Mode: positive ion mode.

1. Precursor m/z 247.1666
124.0878 / 999 "C6H10N3+ loss of C6H9N3"; 247.1691 / 145; 148.0838 / 130; 244.1182 / 116; 80.9472 / 112
149.0885 / 96; 96.9017 / 76; 109.9565 / 76; 206.1376 / 72 "C10H16N5+ loss of C2H3N"; 213.8790 / 72
206.0462 / 69; 235.8960 / 49; 153.9806 / 42
Identity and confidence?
Tentative composition C12H19N6+. A better scan would help confirm this. tR 7.3 min.

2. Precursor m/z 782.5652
184.0733 / 999; 782.5710 / 671 "C42H82NNaO8P+ precursor"; 185.0733 / 129; 780.5467 / 97; 146.9806 / 85 "C2H5NaO4P+"
226.9518 / 63; 386.2824 / 60; 779.5505 / 60; 124.9992 / 54; 778.5406 / 53
596.4814 / 48; 80.9494 / 35; 86.0949 / 35; 720.5033 / 33; 166.0594 / 32
255.9400 / 32; 101.0744 / 31; 96.9197 / 29
Annotation?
Tentative composition C42H82NNaO8P+. Likely class: Glycerophospholipids. tR 7.3 min.

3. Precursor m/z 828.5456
828.5552 / 999 "C46H80NNaO8P+ precursor"; 645.4961 / 592; 146.9829 / 566 "C4H4O4P+"; 184.0733 / 401; 770.4865 / 214
646.4950 / 133; 644.0566 / 121; 478.3174 / 118; 176.1546 / 115; 633.4673 / 115
348.1812 / 101; 782.7849 / 98; 308.8934 / 95; 646.4582 / 90; 398.2405 / 87
645.4362 / 87; 772.4811 / 87 "C42H72NNaO8P+ loss of C4H8"; 216.9194 / 84
Identity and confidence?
Tentative composition C46H80NNaO8P+. A better scan would help confirm this. tR 7.4 min.

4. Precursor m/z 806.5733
184.0735 / 999; 806.5717 / 509 "C46H81NO8P+ precursor"; 804.5573 / 115; 124.9986 / 94 "C2H6O4P+"; 146.9819 / 54 "C4H4O4P+"
86.0939 / 49; 185.0750 / 36; 625.5250 / 36; 745.4987 / 33; 621.4913 / 31
622.4955 / 31; 149.1075 / 22; 153.0848 / 22; 215.9886 / 21; 786.5002 / 19
233.9055 / 19; 163.0931 / 18; 777.9626 / 18
What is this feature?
C46H81NO8P+; most likely C46H80NO8P as [M+H]+. No structure assigned. Likely class: Glycerophospholipids. tR 7.4 min.

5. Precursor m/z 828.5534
828.5502 / 999 "C46H80NNaO8P+ precursor"; 645.4888 / 659; 184.0726 / 604; 146.9825 / 283; 646.4896 / 262
770.4664 / 168 "C42H70NNaO8P+ loss of C4H10"; 769.4750 / 161 "C43H71NaO8P+ loss of C3H9N"; 441.2392 / 123; 771.5013 / 118; 465.2211 / 111
636.9627 / 99; 164.9915 / 94 "C2H7NaO5P+"; 824.3857 / 92; 824.4801 / 92; 185.0759 / 90
461.2285 / 87; 779.9729 / 87; 761.9915 / 85
Identity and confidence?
Tentative composition C46H80NNaO8P+. A better scan would help confirm this. tR 7.4 min.

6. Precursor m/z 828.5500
828.5482 / 999 "C46H80NNaO8P+ precursor"; 645.4765 / 572; 184.0710 / 537; 146.9816 / 349 "C2H5NaO4P+"; 769.4773 / 322 "C43H71NaO8P+ loss of C3H9N"
646.4819 / 203; 623.5051 / 144; 86.0993 / 117; 770.4764 / 112 "C42H70NNaO8P+ loss of C4H10"; 256.8219 / 87
486.9311 / 82; 624.5072 / 80; 647.4891 / 70; 391.9932 / 65; 826.4854 / 64
86.1170 / 62; 824.6426 / 60; 825.4161 / 59
Annotation?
Tentative composition C46H80NNaO8P+. Likely class: Glycerophospholipids. tR 7.4 min.

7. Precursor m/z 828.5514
828.5551 / 999 "C46H80NNaO8P+ precursor"; 645.4871 / 581; 184.0744 / 402; 146.9822 / 385; 769.4766 / 340 "C43H71NaO8P+ loss of C3H9N"
646.4936 / 226; 647.4958 / 121; 125.0000 / 118; 623.4941 / 115; 770.4894 / 99
158.9643 / 97; 647.5339 / 77; 826.6005 / 77; 514.2379 / 72; 474.3663 / 70
201.1445 / 68; 612.0265 / 68; 771.5186 / 65
What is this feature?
Tentative composition C46H80NNaO8P+. tR 7.4 min.

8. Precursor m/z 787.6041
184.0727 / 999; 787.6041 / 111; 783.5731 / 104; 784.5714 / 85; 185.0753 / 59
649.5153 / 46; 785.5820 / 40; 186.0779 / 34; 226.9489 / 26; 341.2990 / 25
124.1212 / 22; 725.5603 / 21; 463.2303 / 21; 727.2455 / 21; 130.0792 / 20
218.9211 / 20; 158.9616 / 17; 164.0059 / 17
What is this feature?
Tentative composition C44H85NO8P+. The selected precursor is its M+1 isotope peak. tR 7.4 min.

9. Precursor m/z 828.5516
828.5479 / 999 "C46H80NNaO8P+ precursor"; 645.4871 / 698; 184.0718 / 510; 146.9820 / 389; 769.4801 / 292 "C43H71NaO8P+ loss of C3H9N"
771.4929 / 149 "C43H73NaO8P+ loss of C3H7N"; 770.4811 / 125; 216.9221 / 115; 647.5073 / 106; 623.5057 / 103
646.4922 / 94; 218.9191 / 82; 94.0719 / 63; 184.8906 / 61; 624.8673 / 60
625.5066 / 59; 306.9857 / 53; 492.2662 / 52
Best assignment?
Probably PC 38:6, C46H80NO8P, as [M+Na]+. tR 7.5 min.

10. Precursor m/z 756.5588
184.0731 / 999; 756.5537 / 205 "C42H79NO8P+ precursor"; 712.3780 / 105; 124.9985 / 63 "C2H6O4P+"; 185.0773 / 55
369.3526 / 54 "C27H45+"; 186.0752 / 48; 752.5457 / 42; 612.5544 / 38; 352.8920 / 34
337.2688 / 33; 153.0747 / 25; 200.9571 / 23; 613.5440 / 23; 696.3536 / 23
281.8194 / 23; 393.2769 / 22; 475.3810 / 22
Annotation?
Probably PC 34:3, C42H78NO8P, as [M+H]+. tR 7.5 min.

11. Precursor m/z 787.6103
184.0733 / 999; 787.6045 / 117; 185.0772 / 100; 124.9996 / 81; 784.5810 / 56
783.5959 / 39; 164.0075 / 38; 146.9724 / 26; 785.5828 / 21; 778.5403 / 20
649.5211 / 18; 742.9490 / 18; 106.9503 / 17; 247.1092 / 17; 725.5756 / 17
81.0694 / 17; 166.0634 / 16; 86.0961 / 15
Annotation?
Tentative composition C44H85NO8P+. The selected precursor is its M+1 isotope peak. tR 7.5 min.

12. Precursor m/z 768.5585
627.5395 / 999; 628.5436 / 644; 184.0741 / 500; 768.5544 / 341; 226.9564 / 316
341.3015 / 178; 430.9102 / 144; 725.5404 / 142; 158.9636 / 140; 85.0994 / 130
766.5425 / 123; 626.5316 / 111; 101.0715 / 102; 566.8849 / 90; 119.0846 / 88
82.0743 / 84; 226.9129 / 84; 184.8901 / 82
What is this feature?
Tentative composition C43H79NO8P+. tR 7.5 min.

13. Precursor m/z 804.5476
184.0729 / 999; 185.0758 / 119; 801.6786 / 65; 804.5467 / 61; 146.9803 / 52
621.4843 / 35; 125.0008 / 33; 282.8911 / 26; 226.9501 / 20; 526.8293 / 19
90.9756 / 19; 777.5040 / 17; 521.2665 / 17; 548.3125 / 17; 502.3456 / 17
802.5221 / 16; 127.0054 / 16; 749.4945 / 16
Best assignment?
Probably PC 38:7, C46H78NO8P, as [M+H]+. tR 7.5 min.

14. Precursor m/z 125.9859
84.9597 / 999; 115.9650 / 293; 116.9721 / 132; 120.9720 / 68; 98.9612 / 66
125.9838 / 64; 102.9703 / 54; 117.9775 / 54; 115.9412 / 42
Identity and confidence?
Likely inorganic or metal-containing ion. tR 7.6 min.

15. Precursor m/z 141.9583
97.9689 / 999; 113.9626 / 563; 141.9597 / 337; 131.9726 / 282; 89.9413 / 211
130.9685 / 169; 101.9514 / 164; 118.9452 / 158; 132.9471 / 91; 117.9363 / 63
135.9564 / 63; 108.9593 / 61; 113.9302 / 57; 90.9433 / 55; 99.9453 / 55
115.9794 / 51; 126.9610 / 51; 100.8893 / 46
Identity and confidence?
Likely inorganic or metal-containing ion. tR 7.6 min.

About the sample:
Source: Homo sapiens
Acquired on: maXis
Project: DrugMetabolism
Keywords: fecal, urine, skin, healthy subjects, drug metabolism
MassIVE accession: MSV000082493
